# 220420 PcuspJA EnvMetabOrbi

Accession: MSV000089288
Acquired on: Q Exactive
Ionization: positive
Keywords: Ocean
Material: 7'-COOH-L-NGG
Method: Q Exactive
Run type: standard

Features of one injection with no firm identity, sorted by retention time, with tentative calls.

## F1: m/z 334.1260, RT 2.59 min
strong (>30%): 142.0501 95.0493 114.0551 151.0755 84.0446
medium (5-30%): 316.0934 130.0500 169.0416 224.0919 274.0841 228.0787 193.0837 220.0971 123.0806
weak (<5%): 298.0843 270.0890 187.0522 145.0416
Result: Likely formula C15H21NO6 ([M+Na]+, ion C15H21NNaO6+). This ion alone may not settle the call. (p = 0.81).
Annotated peaks: 224.0919 C11H14NO4+ (C4H7NaO2 lost); 220.0971 C12H14NO3+ (C3H7NaO3 lost); 193.0837 C9H14NaO3+ (C6H7NO3 lost); 151.0755 C9H11O2+ (C6H10NNaO4 lost); 142.0501 C6H8NO3+ (C9H13NaO3 lost); 130.0500 C5H8NO3+; 123.0806 C8H11O+; 114.0551 C5H8NO2+; 95.0493 C6H7O+; 84.0446 C4H6NO+

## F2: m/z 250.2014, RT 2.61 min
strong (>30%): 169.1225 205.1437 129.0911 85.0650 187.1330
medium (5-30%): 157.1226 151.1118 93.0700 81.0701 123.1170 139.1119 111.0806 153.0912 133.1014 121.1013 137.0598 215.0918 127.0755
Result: Likely formula C12H24O4 ([M+NH4]+, ion C12H28NO4+). (p = 0.88).
Annotated peaks: 205.1437 C10H21O4+ (C2H7N lost); 187.1330 C10H19O3+ (C2H9NO lost); 169.1225 C10H17O2+ (C2H11NO2 lost); 157.1226 C9H17O2+ (C3H11NO2 lost); 151.1118 C10H15O+ (C2H13NO3 lost); 139.1119 C9H15O+ (C3H13NO3 lost); 133.1014 C10H13+ (C2H15NO4 lost); 129.0911 C7H13O2+ (C5H15NO2 lost); 127.0755 C7H11O2+ (C5H17NO2 lost); 123.1170 C9H15+ (C3H13NO4 lost); 111.0806 C7H11O+ (C5H17NO3 lost); 93.0700 C7H9+ (C5H19NO4 lost); 85.0650 C5H9O+ (C7H19NO3 lost); 81.0701 C6H9+ (C6H19NO4 lost)

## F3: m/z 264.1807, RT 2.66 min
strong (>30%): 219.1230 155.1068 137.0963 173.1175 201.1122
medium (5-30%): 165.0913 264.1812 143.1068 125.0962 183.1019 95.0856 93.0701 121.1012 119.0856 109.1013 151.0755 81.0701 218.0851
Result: Likely formula C12H22O5 ([M+NH4]+, ion C12H26NO5+). (p = 0.86).
Annotated peaks: 264.1812 precursor; 219.1230 C10H19O5+ (C2H7N lost); 201.1122 C10H17O4+ (C2H9NO lost); 183.1019 C10H15O3+ (C2H11NO2 lost); 173.1175 C9H17O3+ (C3H9NO2 lost); 165.0913 C10H13O2+ (C2H13NO3 lost); 155.1068 C9H15O2+ (C3H11NO3 lost); 151.0755 C9H11O2+ (C3H15NO3 lost); 143.1068 C8H15O2+ (C4H11NO3 lost); 125.0962 C8H13O+ (C4H13NO4 lost); 119.0856 C9H11+ (C3H15NO5 lost); 109.1013 C8H13+ (C4H13NO5 lost); 95.0856 C7H11+ (C5H15NO5 lost); 93.0701 C7H9+ (C5H17NO5 lost); 81.0701 C6H9+ (C6H17NO5 lost)

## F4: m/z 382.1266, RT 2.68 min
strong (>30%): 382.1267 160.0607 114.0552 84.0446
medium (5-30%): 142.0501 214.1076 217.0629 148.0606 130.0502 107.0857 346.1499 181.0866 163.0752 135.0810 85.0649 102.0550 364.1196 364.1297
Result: Formula candidates: C14H25NO9P+ (score 0.54, explains 86%); C19H21NNaO6+ (score 0.38, explains 89%). If right, neutral C14H24NO9P, [M+H]+. Assuming C14H25NO9P+: fragments: 217.0629 C9H14O4P+, 214.1076 C10H16NO4+, 181.0866 C10H13O3+, 163.0752 C10H11O2+, 160.0607 C6H10NO4+, 148.0606 C5H10NO4+, 142.0501 C6H8NO3+, 135.0810 C9H11O+, 130.0502 C5H8NO3+, 114.0552 C5H8NO2+, 107.0857 C8H11+, 102.0550 C4H8NO2+, 85.0649 C5H9O+, 84.0446 C4H6NO+.

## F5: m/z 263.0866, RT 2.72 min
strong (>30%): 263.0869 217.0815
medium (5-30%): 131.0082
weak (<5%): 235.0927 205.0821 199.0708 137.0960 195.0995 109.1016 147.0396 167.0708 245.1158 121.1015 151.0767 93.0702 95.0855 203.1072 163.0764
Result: Formula candidates: C11H20O3PS+ (score 0.31, explains 71%). Mass differences fit CH2O2 to 217.0815.

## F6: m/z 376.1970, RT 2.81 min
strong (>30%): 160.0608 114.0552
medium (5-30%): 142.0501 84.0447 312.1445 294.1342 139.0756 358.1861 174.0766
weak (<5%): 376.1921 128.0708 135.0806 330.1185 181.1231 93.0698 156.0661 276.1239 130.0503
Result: Likely formula C17H29NO8 ([M+H]+, ion C17H30NO8+). Class: Carboxylic acids and derivatives. (p = 0.85).
Annotated peaks: 358.1861 C17H28NO7+ (H2O lost); 312.1445 C15H22NO6+ (C2H8O2 lost); 294.1342 C15H20NO5+ (C2H10O3 lost); 174.0766 C7H12NO4+; 160.0608 C6H10NO4+; 142.0501 C6H8NO3+; 139.0756 C8H11O2+; 135.0806 C9H11O+; 128.0708 C6H10NO2+; 114.0552 C5H8NO2+; 84.0447 C4H6NO+

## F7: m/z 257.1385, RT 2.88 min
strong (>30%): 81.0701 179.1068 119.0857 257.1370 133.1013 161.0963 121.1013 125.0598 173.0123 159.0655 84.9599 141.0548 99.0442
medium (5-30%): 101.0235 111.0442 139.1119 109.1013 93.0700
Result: Formula candidates: C13H21O5+ (score 0.58, explains 87%). If right, neutral C13H20O5, [M+H]+. Assuming C13H21O5+: peaks explained: 179.1068 C11H15O2+, 161.0963 C11H13O+, 159.0655 C7H11O4+, 141.0548 C7H9O3+, 139.1119 C9H15O+, 133.1013 C10H13+, 125.0598 C7H9O2+, 119.0857 C9H11+, 111.0442 C6H7O2+, 109.1013 C8H13+, 101.0235 C4H5O3+, 99.0442 C5H7O2+, 93.0700 C7H9+, 81.0701 C6H9+.

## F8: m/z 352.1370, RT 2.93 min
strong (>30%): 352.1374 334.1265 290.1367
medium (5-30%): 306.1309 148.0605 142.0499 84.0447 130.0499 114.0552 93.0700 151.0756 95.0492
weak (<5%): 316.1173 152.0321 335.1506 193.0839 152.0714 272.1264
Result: Ion formula probably C15H23NNaO7+. (p = 0.54).
Annotated peaks: 352.1374 precursor; 334.1265 C15H21NNaO6+ (H2O lost); 306.1309 C14H21NNaO5+ (CH2O2 lost); 290.1367 C14H21NNaO4+ (CH2O3 lost); 272.1264 C14H19NNaO3+ (CH4O4 lost); 193.0839 C9H14NaO3+ (C6H9NO4 lost); 152.0714 C8H10NO2+; 152.0321 C5H7NNaO3+; 151.0756 C9H11O2+; 148.0605 C5H10NO4+; 142.0499 C6H8NO3+; 130.0499 C5H8NO3+; 114.0552 C5H8NO2+; 95.0492 C6H7O+; 93.0700 C7H9+; 84.0447 C4H6NO+
